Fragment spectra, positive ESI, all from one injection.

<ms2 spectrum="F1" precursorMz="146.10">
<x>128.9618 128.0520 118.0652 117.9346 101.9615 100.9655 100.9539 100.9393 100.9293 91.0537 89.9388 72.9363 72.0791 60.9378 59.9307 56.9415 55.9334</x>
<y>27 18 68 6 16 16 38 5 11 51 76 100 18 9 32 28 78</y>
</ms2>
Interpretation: Likely inorganic or metal-containing ion. Confidence 0.80. tR 6.9 min.

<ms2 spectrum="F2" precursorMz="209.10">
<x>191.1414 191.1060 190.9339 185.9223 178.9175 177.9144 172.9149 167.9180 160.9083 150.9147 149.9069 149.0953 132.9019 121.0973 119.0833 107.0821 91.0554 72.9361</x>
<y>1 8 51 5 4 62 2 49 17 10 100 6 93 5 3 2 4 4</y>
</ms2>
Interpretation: Likely inorganic or metal-containing ion. Confidence 0.80. The spectrum may be mixed. tR 6.8 min.

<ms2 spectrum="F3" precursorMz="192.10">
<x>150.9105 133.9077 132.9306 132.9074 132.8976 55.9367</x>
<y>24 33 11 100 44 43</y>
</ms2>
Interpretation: Likely inorganic or metal-containing ion. This scan alone may not settle the call. Confidence 0.78. tR 6.9 min.

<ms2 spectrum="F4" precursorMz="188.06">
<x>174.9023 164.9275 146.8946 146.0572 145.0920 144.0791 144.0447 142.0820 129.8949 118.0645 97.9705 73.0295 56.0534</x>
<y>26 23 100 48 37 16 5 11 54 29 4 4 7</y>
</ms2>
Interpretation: Likely inorganic or metal-containing ion. This scan alone may not settle the call. Confidence 0.78. tR 6.9 min.

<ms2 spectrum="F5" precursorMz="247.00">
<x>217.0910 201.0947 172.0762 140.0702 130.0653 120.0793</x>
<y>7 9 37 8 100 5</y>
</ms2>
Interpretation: No formula scored well. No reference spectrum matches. tR 6.9 min.

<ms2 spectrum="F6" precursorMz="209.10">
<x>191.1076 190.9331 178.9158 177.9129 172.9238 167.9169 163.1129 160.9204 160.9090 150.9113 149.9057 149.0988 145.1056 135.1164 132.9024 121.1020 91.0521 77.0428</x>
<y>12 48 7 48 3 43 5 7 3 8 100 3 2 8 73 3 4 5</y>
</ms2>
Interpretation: Likely inorganic or metal-containing ion. Confidence 0.80. The spectrum may be mixed. tR 6.9 min.

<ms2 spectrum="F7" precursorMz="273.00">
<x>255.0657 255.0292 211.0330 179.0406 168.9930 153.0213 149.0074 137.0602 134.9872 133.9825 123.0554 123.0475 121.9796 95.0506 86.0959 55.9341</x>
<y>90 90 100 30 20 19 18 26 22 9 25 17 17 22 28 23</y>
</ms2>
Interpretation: No formula scored well. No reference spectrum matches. tR 6.8 min.

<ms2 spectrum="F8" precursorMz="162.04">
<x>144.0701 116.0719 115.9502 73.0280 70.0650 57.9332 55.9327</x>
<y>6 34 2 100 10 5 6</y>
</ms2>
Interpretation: By mass alone: 73.0280 C3H5O2+. No formula scored well. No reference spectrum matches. tR 6.9 min.

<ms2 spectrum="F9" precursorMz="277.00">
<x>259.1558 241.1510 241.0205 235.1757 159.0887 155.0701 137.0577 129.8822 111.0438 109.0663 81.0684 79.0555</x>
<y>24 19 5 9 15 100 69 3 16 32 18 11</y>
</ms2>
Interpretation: Likely inorganic or metal-containing ion. This scan alone may not settle the call. Confidence 0.78. tR 6.8 min.

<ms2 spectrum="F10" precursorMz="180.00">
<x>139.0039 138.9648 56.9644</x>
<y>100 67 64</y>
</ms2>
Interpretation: Likely inorganic or metal-containing ion. This scan alone may not settle the call. Confidence 0.78. tR 6.8 min.

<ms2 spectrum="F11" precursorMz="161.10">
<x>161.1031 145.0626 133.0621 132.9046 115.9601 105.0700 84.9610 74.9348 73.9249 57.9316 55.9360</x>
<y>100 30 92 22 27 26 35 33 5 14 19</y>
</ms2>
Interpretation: Likely inorganic or metal-containing ion. This scan alone may not settle the call. Confidence 0.78. tR 6.9 min.

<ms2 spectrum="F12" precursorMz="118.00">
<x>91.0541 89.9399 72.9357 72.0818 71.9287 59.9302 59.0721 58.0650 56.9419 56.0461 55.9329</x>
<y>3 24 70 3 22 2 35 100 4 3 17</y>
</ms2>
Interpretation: Likely inorganic or metal-containing ion. Confidence 0.80. tR 6.8 min.

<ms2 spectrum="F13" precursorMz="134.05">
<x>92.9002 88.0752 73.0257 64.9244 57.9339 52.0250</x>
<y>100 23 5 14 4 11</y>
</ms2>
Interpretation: Likely inorganic or metal-containing ion. Confidence 0.80. tR 6.8 min.

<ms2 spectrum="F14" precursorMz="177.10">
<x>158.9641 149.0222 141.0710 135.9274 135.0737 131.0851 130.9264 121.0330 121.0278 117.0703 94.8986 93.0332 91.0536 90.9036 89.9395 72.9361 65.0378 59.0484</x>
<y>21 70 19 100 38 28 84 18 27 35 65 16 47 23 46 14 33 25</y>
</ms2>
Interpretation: By mass alone: 131.0851 C10H11+, 93.0332 C6H5O+. No formula scored well. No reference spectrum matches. tR 6.8 min.

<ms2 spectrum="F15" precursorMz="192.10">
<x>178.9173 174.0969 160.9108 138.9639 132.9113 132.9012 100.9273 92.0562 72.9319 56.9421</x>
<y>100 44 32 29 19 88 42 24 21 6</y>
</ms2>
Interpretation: Likely inorganic or metal-containing ion. This scan alone may not settle the call. Confidence 0.78. tR 6.8 min.

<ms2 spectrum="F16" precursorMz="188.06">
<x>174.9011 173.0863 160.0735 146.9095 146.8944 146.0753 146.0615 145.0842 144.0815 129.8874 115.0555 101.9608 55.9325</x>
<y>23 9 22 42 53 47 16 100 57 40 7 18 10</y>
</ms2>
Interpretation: Likely inorganic or metal-containing ion. This scan alone may not settle the call. Confidence 0.78. tR 6.8 min.

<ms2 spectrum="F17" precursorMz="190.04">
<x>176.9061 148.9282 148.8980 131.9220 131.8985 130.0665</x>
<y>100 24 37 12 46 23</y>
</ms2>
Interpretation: Likely inorganic or metal-containing ion. Confidence 0.80. tR 6.8 min.

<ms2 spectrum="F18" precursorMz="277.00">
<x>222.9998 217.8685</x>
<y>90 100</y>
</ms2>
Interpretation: Likely inorganic or metal-containing ion. This scan alone may not settle the call. Confidence 0.78. tR 6.9 min.

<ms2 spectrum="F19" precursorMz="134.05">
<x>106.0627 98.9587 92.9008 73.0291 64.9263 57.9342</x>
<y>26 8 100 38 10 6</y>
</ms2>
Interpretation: Likely inorganic or metal-containing ion. Confidence 0.80. tR 6.9 min.

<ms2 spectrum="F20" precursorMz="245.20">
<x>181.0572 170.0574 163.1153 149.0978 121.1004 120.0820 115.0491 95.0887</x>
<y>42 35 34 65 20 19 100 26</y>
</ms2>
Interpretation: Likely inorganic or metal-containing ion. This scan alone may not settle the call. Confidence 0.78. tR 6.8 min.

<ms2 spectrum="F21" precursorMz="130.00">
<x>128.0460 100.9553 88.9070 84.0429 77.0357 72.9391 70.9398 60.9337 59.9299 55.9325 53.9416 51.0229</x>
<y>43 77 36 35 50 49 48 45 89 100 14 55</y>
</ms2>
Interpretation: Likely inorganic or metal-containing ion. This scan alone may not settle the call. Confidence 0.78. tR 6.9 min.

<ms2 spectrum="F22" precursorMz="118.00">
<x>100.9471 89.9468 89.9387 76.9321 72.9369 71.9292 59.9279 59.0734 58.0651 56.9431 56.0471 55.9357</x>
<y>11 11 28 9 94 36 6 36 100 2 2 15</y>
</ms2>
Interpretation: Likely inorganic or metal-containing ion. Confidence 0.80. tR 6.9 min.

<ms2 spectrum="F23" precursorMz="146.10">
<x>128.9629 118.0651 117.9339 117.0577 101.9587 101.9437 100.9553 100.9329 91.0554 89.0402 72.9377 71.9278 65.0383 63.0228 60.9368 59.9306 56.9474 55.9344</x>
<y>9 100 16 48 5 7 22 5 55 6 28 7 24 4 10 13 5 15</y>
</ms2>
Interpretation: Likely inorganic or metal-containing ion. This scan alone may not settle the call. Confidence 0.78. tR 6.8 min.

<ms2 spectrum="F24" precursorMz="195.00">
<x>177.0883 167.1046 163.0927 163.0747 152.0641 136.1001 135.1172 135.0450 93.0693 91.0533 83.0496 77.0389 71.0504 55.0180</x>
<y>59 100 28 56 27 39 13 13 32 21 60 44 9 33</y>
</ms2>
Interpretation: No formula scored well. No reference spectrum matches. tR 6.8 min.

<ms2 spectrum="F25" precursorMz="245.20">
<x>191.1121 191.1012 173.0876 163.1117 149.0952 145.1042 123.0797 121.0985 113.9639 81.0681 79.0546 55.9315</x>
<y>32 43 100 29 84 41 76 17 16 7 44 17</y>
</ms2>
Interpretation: Likely inorganic or metal-containing ion. This scan alone may not settle the call. Confidence 0.78. tR 6.9 min.

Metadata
Source: Mus musculus
MS platform: ABI Sciex 5600 TripleTOF
Material: serum
Genotype: Ahr heterozygous (Ahr+/-)
Treatment: none (chow diet)
Data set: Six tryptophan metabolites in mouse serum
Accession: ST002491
